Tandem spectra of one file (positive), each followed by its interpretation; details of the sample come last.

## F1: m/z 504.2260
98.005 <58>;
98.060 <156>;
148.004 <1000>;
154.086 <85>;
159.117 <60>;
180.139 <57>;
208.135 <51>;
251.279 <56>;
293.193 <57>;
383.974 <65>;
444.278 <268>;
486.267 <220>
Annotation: Small ions: 159.117 C12H15+, 98.060 C5H8NO+. RT = 463 s

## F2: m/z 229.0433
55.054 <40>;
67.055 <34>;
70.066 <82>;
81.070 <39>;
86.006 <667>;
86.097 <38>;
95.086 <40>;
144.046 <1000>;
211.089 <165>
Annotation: Ion formula probably C12H9N2OS+. The call may need more than this one scan. RT = 465 s

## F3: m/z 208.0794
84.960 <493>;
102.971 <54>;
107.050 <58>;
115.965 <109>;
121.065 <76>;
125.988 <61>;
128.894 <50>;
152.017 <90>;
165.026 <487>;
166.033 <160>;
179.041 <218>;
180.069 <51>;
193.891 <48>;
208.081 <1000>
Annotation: Neutral losses: C3H6 to 166.033, C4H8 to 152.017. Small ions: 121.065 C8H9O+, 107.050 C7H7O+. RT = 473 s

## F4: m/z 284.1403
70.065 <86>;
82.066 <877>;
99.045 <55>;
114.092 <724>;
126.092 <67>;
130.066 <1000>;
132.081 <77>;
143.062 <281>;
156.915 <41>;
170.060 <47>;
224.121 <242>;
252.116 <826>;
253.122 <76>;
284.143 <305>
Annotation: Ion formula probably C16H18N3O2+. RT = 473 s

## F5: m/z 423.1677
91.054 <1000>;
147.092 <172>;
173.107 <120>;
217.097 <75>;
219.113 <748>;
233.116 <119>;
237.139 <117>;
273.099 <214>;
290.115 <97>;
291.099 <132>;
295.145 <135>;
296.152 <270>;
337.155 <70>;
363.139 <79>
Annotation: Small ions: 173.107 C11H13N2+, 147.092 C9H11N2+, 91.054 C7H7+. Ranked ion formulas (unconfirmed): C22H23N4O5+ (91% of fragment height). RT = 478 s

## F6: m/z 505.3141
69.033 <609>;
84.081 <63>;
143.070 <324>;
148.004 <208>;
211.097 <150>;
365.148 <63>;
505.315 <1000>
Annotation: Small ions: 143.070 C7H11O3+, 84.081 C5H10N+, 69.033 C4H5O+. RT = 479 s

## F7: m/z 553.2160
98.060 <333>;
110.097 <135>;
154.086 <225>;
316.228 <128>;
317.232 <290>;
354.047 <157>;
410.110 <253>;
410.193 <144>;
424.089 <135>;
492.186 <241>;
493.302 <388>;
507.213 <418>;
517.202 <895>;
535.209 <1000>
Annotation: Small ions: 154.086 C8H12NO2+, 110.097 C7H12N+, 98.060 C5H8NO+. RT = 481 s

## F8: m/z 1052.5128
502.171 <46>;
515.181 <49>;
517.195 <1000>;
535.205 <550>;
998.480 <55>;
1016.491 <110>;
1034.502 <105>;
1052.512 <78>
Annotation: Neutral losses: H2O to 1034.502, 2 H2O to 1016.491. RT = 481 s

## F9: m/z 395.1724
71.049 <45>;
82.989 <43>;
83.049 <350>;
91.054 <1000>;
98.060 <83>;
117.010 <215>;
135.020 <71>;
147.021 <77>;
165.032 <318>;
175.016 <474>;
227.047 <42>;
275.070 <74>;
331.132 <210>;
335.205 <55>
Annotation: Small ions: 98.060 C5H8NO+, 91.054 C7H7+, 83.049 C5H7O+. RT = 483 s

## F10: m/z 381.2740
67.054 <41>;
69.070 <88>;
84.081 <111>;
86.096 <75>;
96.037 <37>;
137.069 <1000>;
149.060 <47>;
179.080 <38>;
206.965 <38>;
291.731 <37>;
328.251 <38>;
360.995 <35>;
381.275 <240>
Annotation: Small ions: 86.096 C5H12N+, 84.081 C5H10N+, 69.070 C5H9+. Ranked ion formulas (unconfirmed): C21H37N2O4+ (72% of fragment height). RT = 488 s

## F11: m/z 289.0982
167.060 <128> C11H7N2+;
185.071 <1000> C11H9N2O+;
213.066 <177> C12H9N2O2+ (C6H4 lost);
289.098 <60> C18H13N2O2+ precursor
Annotation: [M+H]+ of C18H12N2O2; best candidate, uncertain: Eudistomin y1, O=C(c1ccc(O)cc1)c1nccc2c1[nH]c1ccccc12. RT = 489 s.
Ranked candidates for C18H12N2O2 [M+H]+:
  0.54 Eudistomin y1, O=C(c1ccc(O)cc1)c1nccc2c1[nH]c1ccccc12
  0.46 none of these

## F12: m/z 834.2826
96.044 <36>;
97.028 <43> C5H5O2+;
98.060 <31>;
126.055 <140> C6H8NO2+;
138.055 <1000> C7H8NO2+;
144.066 <131> C6H10NO3+;
168.066 <209> C8H10NO3+;
186.076 <378> C8H12NO4+;
204.087 <79> C8H14NO5+;
430.283 <220> C21H41N3O4P+
Annotation: Tentatively UDP-3-O-[(3R)-3-hydroxytetradecanoyl]-N-acetyl-glucosamine, CCCCCCCCCCCC(O)CC(=O)OC1C(O)C(CO)OC(OP(=O)(O)OP(=O)(O)OCC2OC(n3ccc(=O)[nH]c3=O)C(O)C2O)C1NC(C)=O or a related isomer (C31H53N3O19P2, [M+H]+). RT = 493 s.
Ranked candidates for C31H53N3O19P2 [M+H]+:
  0.52 UDP-3-O-[(3R)-3-hydroxytetradecanoyl]-N-acetyl-glucosamine, CCCCCCCCCCCC(O)CC(=O)OC1C(O)C(CO)OC(OP(=O)(O)OP(=O)(O)OCC2OC(n3ccc(=O)[nH]c3=O)C(O)C2O)C1NC(C)=O
  0.07 CCCCCCCCCCCC(O)CC(=O)OC1C(O)C(CO)OC(OP(=O)(OCC2OC(n3ccc(=O)[nH]c3=O)C(O)C2O)OP(=O)(O)O)C1NC(C)=O
  0.41 none of these

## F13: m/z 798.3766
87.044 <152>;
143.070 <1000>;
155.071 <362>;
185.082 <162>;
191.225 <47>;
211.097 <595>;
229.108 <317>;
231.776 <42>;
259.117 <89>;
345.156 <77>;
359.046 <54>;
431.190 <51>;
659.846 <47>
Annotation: Small ions: 155.071 C8H11O3+, 143.070 C7H11O3+, 87.044 C4H7O2+. RT = 505 s

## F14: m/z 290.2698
57.070 <273> C4H9+;
58.065 <354> C3H8N+;
60.044 <104> C2H6NO+;
71.085 <84> C5H11+;
74.060 <470> C3H8NO+;
86.060 <76> C4H8NO+;
88.076 <806> C4H10NO+;
118.086 <255> C5H12NO2+;
122.081 <339> C4H12NO3+;
205.049 <59>;
242.220 <37>;
242.248 <1000> C15H32NO+ (CH4O2 lost);
272.260 <37>;
290.269 <952> C16H36NO3+ precursor
Annotation: Ion C16H36NO3+, likely [M+H]+ of C16H35NO3; structure open. Likely class: Organonitrogen compounds. RT = 506 s.
Ranked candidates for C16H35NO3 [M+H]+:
  0.49 N,N-bis(2-hydroxyethyl)dodecan-1-amine oxide, CCCCCCCCCCCC[N+]([O-])(CCO)CCO
  0.51 none of these

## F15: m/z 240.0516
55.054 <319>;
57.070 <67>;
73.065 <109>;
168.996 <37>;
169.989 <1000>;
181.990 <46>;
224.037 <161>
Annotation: Composition C11H14NOS2+; not identified further. This scan alone may not settle the call. Some main peaks are unassigned, so the spectrum may be mixed. RT = 514 s

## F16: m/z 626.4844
84.081 <77> C5H10N+;
86.096 <51> C5H12N+;
156.009 <49>;
256.264 <1000> C16H34NO+;
256.294 <47>;
300.291 <716>;
301.773 <41>;
344.317 <226> C20H42NO3+;
432.368 <99> C24H50NO5+;
564.450 <44>;
608.472 <83> C32H66NO9+ (H2O lost);
626.487 <709> C32H68NO10+ precursor
Annotation: Ion formula probably C32H68NO10+. RT = 514 s.
Ranked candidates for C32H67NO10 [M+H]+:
  0.14 CCCCCCCCCCCCN(CCOCCO)CCOCCOCCOCCOCCOCCOCCOCCO (in silico)
  0.86 none of these

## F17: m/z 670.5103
84.081 <61> C5H10N+;
89.060 <48> C4H9O2+;
142.026 <64>;
240.270 <49>;
256.264 <685> C16H34NO+;
300.292 <565>;
344.317 <164> C20H42NO3+;
388.346 <242>;
454.418 <49>;
476.396 <75> C26H54NO6+;
520.419 <92> C28H58NO7+;
608.478 <71>;
652.490 <136>;
670.513 <1000> C34H72NO11+ precursor
Annotation: Ion C34H72NO11+, likely [M+H]+ of C34H71NO11; structure open. RT = 515 s.
Ranked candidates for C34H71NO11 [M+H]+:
  0.09 CCCCCCCCCCCCN(CCOCCO)CCOCCOCCOCCOCCOCCOCCOCCOCCO (in silico)
  0.08 CCCCCCCCCCCCN(CCOCCOCCO)CCOCCOCCOCCOCCOCCOCCOCCO (in silico)
  0.83 none of these

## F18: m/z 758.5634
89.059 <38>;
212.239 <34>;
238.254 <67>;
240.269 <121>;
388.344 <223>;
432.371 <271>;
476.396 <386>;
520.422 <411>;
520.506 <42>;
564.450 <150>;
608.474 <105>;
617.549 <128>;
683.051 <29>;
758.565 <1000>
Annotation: Small ions: 89.059 C4H9O2+. RT = 518 s

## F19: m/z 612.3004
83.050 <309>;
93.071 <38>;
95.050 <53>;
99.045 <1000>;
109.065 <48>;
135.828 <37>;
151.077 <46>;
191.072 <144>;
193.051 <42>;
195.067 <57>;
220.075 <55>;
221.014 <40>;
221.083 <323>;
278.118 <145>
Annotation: Small ions: 99.045 C5H7O2+, 95.050 C6H7O+, 83.050 C5H7O+. RT = 526 s

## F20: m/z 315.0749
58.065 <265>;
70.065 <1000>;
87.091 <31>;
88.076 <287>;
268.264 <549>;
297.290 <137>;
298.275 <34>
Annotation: Small ions: 88.076 C4H10NO+, 70.065 C4H8N+, 58.065 C3H8N+. RT = 530 s

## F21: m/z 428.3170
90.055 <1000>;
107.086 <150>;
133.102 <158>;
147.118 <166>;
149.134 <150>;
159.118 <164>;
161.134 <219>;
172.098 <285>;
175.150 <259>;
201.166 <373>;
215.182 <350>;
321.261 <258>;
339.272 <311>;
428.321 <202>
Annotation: Composition C27H42NO3+; not identified further. This scan alone may not settle the call. RT = 534 s

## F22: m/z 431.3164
81.070 <143> C6H9+;
95.085 <176> C7H11+;
101.060 <161> C5H9O2+;
113.096 <164> C7H13O+;
145.101 <252> C11H13+;
147.117 <141> C11H15+;
159.117 <171> C12H15+;
177.061 <1000>;
213.164 <182> C16H21+;
219.072 <505>;
227.180 <238> C17H23+;
241.196 <166> C18H25+;
255.212 <150> C19H27+;
413.307 <559>
Annotation: Composition C27H43O4+; not identified further. Likely class: Steroids and steroid derivatives. RT = 536 s.
Ranked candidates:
  0.12 CC(CCCC(C)(O)C(=O)O)C1CCC2C3C(O)CC4CC(O)CCC4(C)C3CC(O)C12C as [M+H-2H2O]+
  0.04 CC(=CCCC(C)C1CCC2C3C(O)CC4CC(O)CCC4(C)C3CC(O)C12C)C(=O)O as [M+H-H2O]+
  0.03 CC(CCC(O)C(C)C(=O)O)C1CCC2C3C(O)CC4CC(O)CCC4(C)C3CC(O)C12C as [M+H-2H2O]+
  0.81 none of these

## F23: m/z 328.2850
60.045 <102> C2H6NO+;
62.060 <209> C2H8NO+;
67.055 <118> C5H7+;
69.070 <122> C5H9+;
74.060 <123> C3H8NO+;
81.070 <168> C6H9+;
83.086 <87> C6H11+;
95.086 <192> C7H11+;
100.076 <85> C5H10NO+;
109.102 <123> C8H13+;
188.939 <41>;
268.267 <1000>;
307.320 <41>;
328.287 <223> C19H38NO3+ precursor
Annotation: Composition C19H38NO3+; not identified further. RT = 536 s

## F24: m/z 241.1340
55.054 <91> C4H7+;
57.070 <1000> C4H9+;
67.054 <59> C5H7+;
69.070 <54> C5H9+;
81.070 <72> C6H9+;
83.049 <135> C5H7O+;
91.054 <65> C7H7+;
107.085 <83> C8H11+;
130.065 <933> C9H8N+;
157.076 <285> C10H9N2+ (C5H8O lost);
159.091 <55> C10H11N2+ (C5H6O lost);
198.079 <67>;
199.087 <69> C12H11N2O+ (C3H6 lost);
241.134 <974> C15H17N2O+ precursor
Annotation: [M+H]+ of C15H16N2O; best candidate, uncertain: Labradorin 1, CC(C)Cc1ncc(-c2c[nH]c3ccccc23)o1. RT = 539 s.
Ranked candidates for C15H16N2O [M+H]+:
  0.65 Labradorin 1, CC(C)Cc1ncc(-c2c[nH]c3ccccc23)o1
  0.06 1-(3-methylbutanoyl)-2H-quinoline-2-carbonitrile, CC(C)CC(=O)N1c2ccccc2C=CC1C#N
  0.05 2-butyl-5-(1H-indol-3-yl)-1,3-oxazole, CCCCc1ncc(-c2c[nH]c3ccccc23)o1
  0.24 none of these

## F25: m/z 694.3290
84.081 <41>;
87.045 <112> C4H7O2+;
105.116 <34>;
120.161 <34>;
143.071 <1000> C7H11O3+;
155.072 <406>;
185.082 <84>;
211.098 <922> C14H13NO+•;
229.110 <177> C14H15NO2+•;
401.188 <54>;
553.515 <54>
Annotation: Ion formula probably C31H52NO16+. RT = 540 s

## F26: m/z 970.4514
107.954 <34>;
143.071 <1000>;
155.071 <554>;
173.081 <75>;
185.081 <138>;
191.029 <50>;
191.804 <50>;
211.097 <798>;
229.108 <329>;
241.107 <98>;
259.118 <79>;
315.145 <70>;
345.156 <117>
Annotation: Small ions: 155.071 C8H11O3+, 143.071 C7H11O3+. RT = 543 s

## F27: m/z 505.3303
98.060 <155> C5H8NO+;
110.096 <37>;
128.107 <44> C7H14NO+;
145.101 <61> C11H13+;
154.086 <117> C8H12NO2+;
159.117 <41> C12H15+;
180.139 <39>;
185.133 <44> C14H17+;
208.134 <135> C12H18NO2+;
267.175 <34>;
268.155 <60> C14H22NO4+;
285.186 <46> C19H25O2+;
382.239 <112>;
400.249 <1000> C24H34NO4+
Annotation: Ion C28H45N2O6+, likely [M+NH4]+ of C28H41NO6; structure open. RT = 544 s.
Ranked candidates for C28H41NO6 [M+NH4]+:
  0.12 CC(C=CC1CC(C)=CC(=O)O1)=CCC1OC(C)C(NC(=O)C=CC(C)OC(=O)C(C)C)CC1C (in silico)
  0.88 none of these

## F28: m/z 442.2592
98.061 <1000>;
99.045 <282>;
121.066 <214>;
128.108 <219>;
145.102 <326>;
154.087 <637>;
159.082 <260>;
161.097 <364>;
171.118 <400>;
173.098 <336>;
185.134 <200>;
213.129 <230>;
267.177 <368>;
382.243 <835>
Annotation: Ion formula probably C26H36NO5+. This scan alone may not settle the call. RT = 545 s

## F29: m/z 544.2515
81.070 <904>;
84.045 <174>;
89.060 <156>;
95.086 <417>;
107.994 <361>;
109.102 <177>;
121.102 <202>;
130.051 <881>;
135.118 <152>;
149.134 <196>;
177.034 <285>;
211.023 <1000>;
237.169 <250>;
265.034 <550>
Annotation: Small ions: 109.102 C8H13+, 95.086 C7H11+, 89.060 C4H9O2+, 84.045 C4H6NO+, 81.070 C6H9+. RT = 545 s

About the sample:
Organism: Burkholderia
Acquired on: Orbitrap ID-X
Study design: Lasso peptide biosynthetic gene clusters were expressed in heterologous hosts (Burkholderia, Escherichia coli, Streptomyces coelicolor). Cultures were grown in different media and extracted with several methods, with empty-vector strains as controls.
Run details: method: Orbitrap ID-X LC-MS/MS; medium: 2S4G; extract: methanol pellet extraction
Project: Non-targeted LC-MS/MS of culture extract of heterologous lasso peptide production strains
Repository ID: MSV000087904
